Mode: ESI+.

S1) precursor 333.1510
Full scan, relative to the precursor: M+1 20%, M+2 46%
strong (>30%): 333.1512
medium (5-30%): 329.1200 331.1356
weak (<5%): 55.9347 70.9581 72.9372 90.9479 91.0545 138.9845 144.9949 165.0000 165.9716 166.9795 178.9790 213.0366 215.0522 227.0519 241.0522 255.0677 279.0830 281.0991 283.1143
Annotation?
Unassigned. Observed at 9.6 min. Energy setting: 40.

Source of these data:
Sample origin: Mus musculus
Acquired on: Thermo Q Exactive HF hybrid Orbitrap
Study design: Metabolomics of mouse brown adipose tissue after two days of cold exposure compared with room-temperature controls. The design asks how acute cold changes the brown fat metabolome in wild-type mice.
This injection: genotype: wild type; time: 2 days; material: brown adipose tissue; method: positive mode, BEH C18; treatment: cold exposure 4 C
Data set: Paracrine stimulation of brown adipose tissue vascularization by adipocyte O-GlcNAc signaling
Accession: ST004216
